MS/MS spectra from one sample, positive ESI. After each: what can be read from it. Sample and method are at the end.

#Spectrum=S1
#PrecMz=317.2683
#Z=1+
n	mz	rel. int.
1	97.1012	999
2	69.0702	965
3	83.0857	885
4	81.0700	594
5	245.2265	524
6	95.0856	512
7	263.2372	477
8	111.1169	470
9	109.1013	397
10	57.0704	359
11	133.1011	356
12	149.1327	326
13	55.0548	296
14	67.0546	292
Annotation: [M+H]+ of C18H36O4; probably 9,10-Dihydroxystearic acid, CCCCCCCCC(O)C(O)CCCCCCCC(=O)O or a near isomer. Estimated probability 0.83. Retention 5.9 min.
Fragment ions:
- m/z 55.0548 C4H7+
- m/z 57.0704 C4H9+
- m/z 67.0546 C5H7+
- m/z 69.0702 C5H9+
- m/z 81.0700 C6H9+
- m/z 83.0857 C6H11+
- m/z 95.0856 C7H11+
- m/z 97.1012 C7H13+
- m/z 109.1013 C8H13+
- m/z 111.1169 C8H15+
- m/z 133.1011 C10H13+
- m/z 149.1327 C11H17+
- m/z 245.2265 C18H29+ loss of H8O4
- m/z 263.2372 C18H31O+ loss of 3 H2O

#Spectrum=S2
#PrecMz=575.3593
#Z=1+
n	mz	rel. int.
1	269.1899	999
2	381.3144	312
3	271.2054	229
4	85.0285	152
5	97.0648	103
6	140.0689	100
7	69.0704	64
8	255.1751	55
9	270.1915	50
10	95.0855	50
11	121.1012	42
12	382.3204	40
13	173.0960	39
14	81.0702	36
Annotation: Tentative composition C33H51O8+. This scan alone may not settle the call. Estimated probability 0.74. Retention 5.7 min.
Fragment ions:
- m/z 69.0704 C5H9+
- m/z 85.0285 C4H5O2+
- m/z 95.0855 C7H11+
- m/z 97.0648 C6H9O+
- m/z 121.1012 C9H13+
- m/z 255.1751 C18H23O+
- m/z 269.1899 C19H25O+
- m/z 271.2054 C19H27O+
- m/z 381.3144 C27H41O+

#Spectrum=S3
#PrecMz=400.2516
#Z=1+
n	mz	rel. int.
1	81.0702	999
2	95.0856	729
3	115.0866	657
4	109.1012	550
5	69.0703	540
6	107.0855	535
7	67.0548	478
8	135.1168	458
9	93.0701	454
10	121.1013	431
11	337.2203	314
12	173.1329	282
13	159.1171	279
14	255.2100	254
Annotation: C21H38NO4S+; most likely C21H37NO4S as [M+H]+. No structure assigned. Estimated probability 0.76. Retention 5.7 min.
Fragment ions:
- m/z 67.0548 C5H7+
- m/z 69.0703 C5H9+
- m/z 81.0702 C6H9+
- m/z 93.0701 C7H9+
- m/z 95.0856 C7H11+
- m/z 107.0855 C8H11+
- m/z 109.1012 C8H13+
- m/z 121.1013 C9H13+
- m/z 135.1168 C10H15+
- m/z 159.1171 C12H15+
- m/z 173.1329 C13H17+
- m/z 255.2100 C19H27+
- m/z 337.2203 C20H33O2S+ loss of CH5NO2

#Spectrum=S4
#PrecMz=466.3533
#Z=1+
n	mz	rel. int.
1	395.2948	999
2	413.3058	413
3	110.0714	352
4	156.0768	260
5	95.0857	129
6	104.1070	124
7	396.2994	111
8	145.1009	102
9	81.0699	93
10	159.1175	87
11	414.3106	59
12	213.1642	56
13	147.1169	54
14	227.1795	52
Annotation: Tentatively CC(=CCCC(C)C1CCC2C3C(O)CC4CC(O)CCC4(C)C3CC(O)C12C)C(=O)O (C27H44O5, [M+NH4]+). Estimated probability 0.51. Retention 5.8 min.
Fragment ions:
- m/z 81.0699 C6H9+
- m/z 95.0857 C7H11+
- m/z 145.1009 C11H13+
- m/z 147.1169 C11H15+
- m/z 159.1175 C12H15+
- m/z 213.1642 C16H21+
- m/z 227.1795 C17H23+
- m/z 395.2948 C27H39O2+ loss of H9NO3
- m/z 413.3058 C27H41O3+ loss of 2 H2O + NH3
Structure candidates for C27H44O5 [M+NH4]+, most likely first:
- CC(=CCCC(C)C1CCC2C3C(O)CC4CC(O)CCC4(C)C3CC(O)C12C)C(=O)O, p=0.51
- C=CCC(CC(C)C1CCC2C3C(O)CC4CC(O)CCC4(C)C3CC(O)C12C)C(=O)O, p=0.08
- C=CCC1C(O)C2C(CC(O)C3(C)C(C(C)CCC(=O)O)CCC23)C2(C)CCC(O)CC12, p=0.07
- other, p=0.34

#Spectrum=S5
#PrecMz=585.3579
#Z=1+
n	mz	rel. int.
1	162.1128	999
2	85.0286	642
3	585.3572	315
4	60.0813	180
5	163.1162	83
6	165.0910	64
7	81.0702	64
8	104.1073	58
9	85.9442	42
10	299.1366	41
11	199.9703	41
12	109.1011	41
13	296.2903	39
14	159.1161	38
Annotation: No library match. No confident formula. By mass alone: 162.1128 C7H16NO3+, 104.1073 C5H14NO+, 85.0286 C4H5O2+, 81.0702 C6H9+, 60.0813 C3H10N+. Retention 5.7 min.

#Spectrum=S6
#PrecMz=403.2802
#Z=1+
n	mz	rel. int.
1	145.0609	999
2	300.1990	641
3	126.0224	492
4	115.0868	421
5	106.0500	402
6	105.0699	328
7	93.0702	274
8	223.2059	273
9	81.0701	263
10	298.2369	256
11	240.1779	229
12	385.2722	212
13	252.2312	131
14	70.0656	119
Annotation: Tentative composition C20H39N2O6+. Estimated probability 0.55. Retention 5.7 min.
Fragment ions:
- m/z 70.0656 C4H8N+
- m/z 81.0701 C6H9+
- m/z 93.0702 C7H9+
- m/z 105.0699 C8H9+
- m/z 106.0500 C3H8NO3+
- m/z 115.0868 C5H11N2O+
- m/z 145.0609 C5H9N2O3+
- m/z 223.2059 C15H27O+
- m/z 298.2369 C17H32NO3+
Structure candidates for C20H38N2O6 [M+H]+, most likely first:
- CCCCCCCCCCCCC(O)CC(=O)NCC(=O)NC(CO)C(=O)O (in silico), p=0.11
- CC(C)(O)CCCCC(=O)CCCCCCC(=O)CCN(O)C(=O)C(N)CO, p=0.06
- other, p=0.83

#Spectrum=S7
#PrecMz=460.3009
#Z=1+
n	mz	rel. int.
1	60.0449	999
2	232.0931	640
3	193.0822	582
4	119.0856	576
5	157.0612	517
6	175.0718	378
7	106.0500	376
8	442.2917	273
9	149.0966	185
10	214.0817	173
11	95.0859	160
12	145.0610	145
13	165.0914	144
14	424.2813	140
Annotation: [M+H]+ of C22H41N3O7; a weak lead is CCCCCCCCCCCCCC(=O)NCC(=O)NC(CO)C(=O)NC(CO)C(=O)O or something close to it. Class: Polypeptides. Estimated probability 0.61. Retention 5.7 min.
Fragment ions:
- m/z 60.0449 C2H6NO+
- m/z 95.0859 C7H11+
- m/z 106.0500 C3H8NO3+
- m/z 119.0856 C9H11+
- m/z 145.0610 C5H9N2O3+
- m/z 149.0966 C10H13O+
- m/z 157.0612 C6H9N2O3+
- m/z 165.0914 C10H13O2+
- m/z 175.0718 C6H11N2O4+
- m/z 193.0822 C6H13N2O5+
- m/z 214.0817 C8H12N3O4+
- m/z 232.0931 C8H14N3O5+
- m/z 424.2813 C22H38N3O5+ loss of 2 H2O
- m/z 442.2917 C22H40N3O6+ loss of H2O
Structure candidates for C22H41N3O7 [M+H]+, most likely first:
- CCCCCCCCCCCCCC(=O)NCC(=O)NC(CO)C(=O)NC(CO)C(=O)O, p=0.61
- other, p=0.39

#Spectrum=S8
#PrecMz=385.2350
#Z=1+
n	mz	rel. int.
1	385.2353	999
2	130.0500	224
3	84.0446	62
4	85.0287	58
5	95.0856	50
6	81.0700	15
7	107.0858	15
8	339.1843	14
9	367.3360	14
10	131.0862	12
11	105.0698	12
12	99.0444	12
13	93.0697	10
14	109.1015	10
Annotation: Tentative composition C22H34NaO4+. This scan alone may not settle the call. Retention 5.7 min.

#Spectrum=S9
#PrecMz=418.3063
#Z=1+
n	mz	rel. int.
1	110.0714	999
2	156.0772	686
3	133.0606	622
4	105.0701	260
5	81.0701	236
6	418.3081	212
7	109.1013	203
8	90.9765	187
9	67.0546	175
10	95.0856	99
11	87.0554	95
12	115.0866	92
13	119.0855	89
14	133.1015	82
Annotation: C24H40N3O3+; most likely C24H39N3O3 as [M+H]+. No structure assigned. Estimated probability 0.81. Retention 5.8 min.
Fragment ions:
- m/z 67.0546 C5H7+
- m/z 81.0701 C6H9+
- m/z 87.0554 C3H7N2O+
- m/z 95.0856 C7H11+
- m/z 105.0701 C8H9+
- m/z 109.1013 C8H13+
- m/z 110.0714 C5H8N3+
- m/z 115.0866 C5H11N2O+
- m/z 119.0855 C9H11+
- m/z 133.0606 C4H9N2O3+
- m/z 133.1015 C10H13+
- m/z 156.0772 C6H10N3O2+
- m/z 418.3081 C24H40N3O3+ (precursor)
Structure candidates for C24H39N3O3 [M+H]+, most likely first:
- His-C18:2, CCCCCC=CCC=CCCCCCCCC(=O)NC(Cc1ncc[nH]1)C(=O)O, p=0.05
- other, p=0.95

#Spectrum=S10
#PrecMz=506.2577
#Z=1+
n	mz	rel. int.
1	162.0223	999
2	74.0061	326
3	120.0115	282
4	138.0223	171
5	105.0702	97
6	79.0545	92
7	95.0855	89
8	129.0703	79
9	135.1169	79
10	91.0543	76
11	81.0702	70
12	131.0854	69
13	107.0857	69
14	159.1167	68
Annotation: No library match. Candidate ion formulas, none certain: C27H40NO6S+ (100% of fragment height). Assuming C27H40NO6S+: assigned ions: 162.0223 C5H8NO3S+, 159.1167 C12H15+, 138.0223 C3H8NO3S+, 135.1169 C10H15+, 131.0854 C10H11+, 129.0703 C10H9+, 120.0115 C3H6NO2S+, 107.0857 C8H11+, 105.0702 C8H9+, 95.0855 C7H11+, 91.0543 C7H7+, 81.0702 C6H9+, 79.0545 C6H7+, 74.0061 C2H4NS+. Retention 5.9 min.

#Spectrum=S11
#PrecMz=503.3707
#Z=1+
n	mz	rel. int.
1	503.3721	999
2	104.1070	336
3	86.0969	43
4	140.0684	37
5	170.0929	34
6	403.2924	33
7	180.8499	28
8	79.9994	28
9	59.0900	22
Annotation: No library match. No confident formula. By mass alone: 104.1070 C5H14NO+, 86.0969 C5H12N+. Retention 5.8 min.

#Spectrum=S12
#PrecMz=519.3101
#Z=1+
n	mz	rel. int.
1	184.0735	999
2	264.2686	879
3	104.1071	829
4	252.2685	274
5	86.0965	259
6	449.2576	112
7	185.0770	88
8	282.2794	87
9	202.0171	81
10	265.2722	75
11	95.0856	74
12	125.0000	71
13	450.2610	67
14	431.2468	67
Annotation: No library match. No confident formula. By mass alone: 104.1071 C5H14NO+, 95.0856 C7H11+, 86.0965 C5H12N+. Retention 5.7 min.

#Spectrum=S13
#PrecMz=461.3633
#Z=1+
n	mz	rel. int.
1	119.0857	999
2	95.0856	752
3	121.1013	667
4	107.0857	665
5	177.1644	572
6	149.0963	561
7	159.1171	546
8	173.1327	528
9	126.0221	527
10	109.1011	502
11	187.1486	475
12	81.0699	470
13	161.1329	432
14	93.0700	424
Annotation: C29H49O4+; most likely C29H48O4 as [M+H]+. No structure assigned. Estimated probability 0.75. Retention 5.7 min.
Fragment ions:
- m/z 81.0699 C6H9+
- m/z 93.0700 C7H9+
- m/z 95.0856 C7H11+
- m/z 107.0857 C8H11+
- m/z 109.1011 C8H13+
- m/z 119.0857 C9H11+
- m/z 121.1013 C9H13+
- m/z 149.0963 C10H13O+
- m/z 159.1171 C12H15+
- m/z 161.1329 C12H17+
- m/z 173.1327 C13H17+
- m/z 177.1644 C13H21+
- m/z 187.1486 C14H19+

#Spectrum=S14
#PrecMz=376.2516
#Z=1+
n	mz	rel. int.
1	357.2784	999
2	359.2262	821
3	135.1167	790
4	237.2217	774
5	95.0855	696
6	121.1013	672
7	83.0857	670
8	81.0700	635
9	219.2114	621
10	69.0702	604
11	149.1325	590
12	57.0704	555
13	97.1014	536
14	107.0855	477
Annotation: Ion formula C19H38NO4S+; adduct and structure open. This scan alone may not settle the call. Estimated probability 0.91. Retention 5.8 min.
Fragment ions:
- m/z 57.0704 C4H9+
- m/z 69.0702 C5H9+
- m/z 81.0700 C6H9+
- m/z 83.0857 C6H11+
- m/z 95.0855 C7H11+
- m/z 97.1014 C7H13+
- m/z 107.0855 C8H11+
- m/z 121.1013 C9H13+
- m/z 135.1167 C10H15+
- m/z 149.1325 C11H17+
- m/z 219.2114 C16H27+
- m/z 237.2217 C16H29O+
- m/z 359.2262 C19H35O4S+ loss of NH3

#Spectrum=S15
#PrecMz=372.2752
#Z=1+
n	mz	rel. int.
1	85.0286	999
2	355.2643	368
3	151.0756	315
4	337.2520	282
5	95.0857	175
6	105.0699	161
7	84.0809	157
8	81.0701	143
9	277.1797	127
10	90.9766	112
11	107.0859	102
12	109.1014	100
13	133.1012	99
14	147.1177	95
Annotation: C20H38NO5+; most likely C20H34O5 as [M+NH4]+. No structure assigned. This scan alone may not settle the call. Estimated probability 0.82. Retention 5.8 min.
Fragment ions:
- m/z 81.0701 C6H9+
- m/z 85.0286 C4H5O2+
- m/z 95.0857 C7H11+
- m/z 105.0699 C8H9+
- m/z 107.0859 C8H11+
- m/z 109.1014 C8H13+
- m/z 133.1012 C10H13+
- m/z 147.1177 C11H15+
- m/z 151.0756 C9H11O2+
- m/z 277.1797 C17H25O3+ loss of C3H13NO2
